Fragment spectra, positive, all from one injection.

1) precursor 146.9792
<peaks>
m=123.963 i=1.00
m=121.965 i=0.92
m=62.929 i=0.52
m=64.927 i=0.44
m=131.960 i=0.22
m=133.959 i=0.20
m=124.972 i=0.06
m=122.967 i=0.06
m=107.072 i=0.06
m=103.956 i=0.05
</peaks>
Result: Reads as inorganic or metal-containing ion. tR 12.2 min.

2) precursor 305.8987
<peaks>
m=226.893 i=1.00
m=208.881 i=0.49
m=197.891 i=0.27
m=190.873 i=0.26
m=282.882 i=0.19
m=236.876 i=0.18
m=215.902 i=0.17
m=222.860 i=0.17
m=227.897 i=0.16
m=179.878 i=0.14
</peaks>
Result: Reads as inorganic or metal-containing ion. tR 12.3 min.

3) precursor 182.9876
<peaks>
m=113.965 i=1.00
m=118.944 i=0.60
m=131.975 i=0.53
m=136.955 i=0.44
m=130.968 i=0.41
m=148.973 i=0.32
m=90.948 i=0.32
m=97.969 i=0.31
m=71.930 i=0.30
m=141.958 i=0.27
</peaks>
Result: Reads as inorganic or metal-containing ion. tR 12.5 min.

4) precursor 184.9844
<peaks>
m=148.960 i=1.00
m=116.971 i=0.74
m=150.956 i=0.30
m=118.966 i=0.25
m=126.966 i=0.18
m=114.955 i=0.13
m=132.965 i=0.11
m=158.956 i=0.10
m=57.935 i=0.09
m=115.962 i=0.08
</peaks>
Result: Reads as inorganic or metal-containing ion. tR 12.2 min.

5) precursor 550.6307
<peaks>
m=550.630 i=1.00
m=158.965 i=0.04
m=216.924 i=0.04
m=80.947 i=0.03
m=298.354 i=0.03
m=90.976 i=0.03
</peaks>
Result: Reads as inorganic or metal-containing ion. tR 11.5 min.

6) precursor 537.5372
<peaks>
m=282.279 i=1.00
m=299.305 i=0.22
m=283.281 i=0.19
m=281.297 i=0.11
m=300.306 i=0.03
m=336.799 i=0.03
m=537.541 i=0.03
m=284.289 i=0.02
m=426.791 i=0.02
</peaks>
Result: [M+H]+ of C34H68N2O2; a weak lead is N-[2-(hexadecanoylamino)ethyl]hexadecanamide, CCCCCCCCCCCCCCCC(=O)NCCNC(=O)CCCCCCCCCCCCCCC or something close to it. A better scan would help confirm this. tR 11.4 min.
Candidates for C34H68N2O2 [M+H]+, with the chance of each: N-[2-(hexadecanoylamino)ethyl]hexadecanamide, CCCCCCCCCCCCCCCC(=O)NCCNC(=O)CCCCCCCCCCCCCCC, p=0.53; not listed, p=0.47
Peak formulas, by exact mass: 299.305 C18H39N2O+; 282.279 C18H36NO+

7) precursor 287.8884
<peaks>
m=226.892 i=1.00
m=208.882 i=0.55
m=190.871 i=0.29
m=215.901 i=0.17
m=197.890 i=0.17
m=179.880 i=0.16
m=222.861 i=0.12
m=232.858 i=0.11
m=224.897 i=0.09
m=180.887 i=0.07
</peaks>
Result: Reads as inorganic or metal-containing ion. tR 12.3 min.

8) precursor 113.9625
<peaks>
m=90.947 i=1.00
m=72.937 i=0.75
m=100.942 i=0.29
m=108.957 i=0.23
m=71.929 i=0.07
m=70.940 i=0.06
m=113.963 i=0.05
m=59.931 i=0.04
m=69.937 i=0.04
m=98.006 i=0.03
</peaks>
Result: Reads as inorganic or metal-containing ion. tR 12.3 min.

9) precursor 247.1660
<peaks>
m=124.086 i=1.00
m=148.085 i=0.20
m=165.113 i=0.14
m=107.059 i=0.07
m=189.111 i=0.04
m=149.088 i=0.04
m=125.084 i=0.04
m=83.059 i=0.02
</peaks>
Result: Ion formula probably C12H19N6+. tR 12.1 min.
Peak formulas, by exact mass: 189.111 C10H13N4+ (C2H6N2 lost); 165.113 C8H13N4+ (C4H6N2 lost); 124.086 C6H10N3+ (C6H9N3 lost); 107.059 C6H7N2+ (C6H12N4 lost)

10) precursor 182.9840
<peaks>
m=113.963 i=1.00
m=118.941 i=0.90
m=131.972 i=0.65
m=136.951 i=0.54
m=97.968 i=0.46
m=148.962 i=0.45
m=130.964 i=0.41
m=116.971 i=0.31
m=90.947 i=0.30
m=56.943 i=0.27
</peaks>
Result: Reads as inorganic or metal-containing ion. tR 12.4 min.

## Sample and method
Source: Mus musculus
Instrument: maXis
Study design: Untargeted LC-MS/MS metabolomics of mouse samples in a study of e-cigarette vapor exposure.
Sample: extract: methanol; method: C18 reversed-phase UHPLC, positive mode, maXis Impact
Project: SEED - - E-cig
Keywords: E-cig vapor, mouse, untargeted, metabolome
Accession: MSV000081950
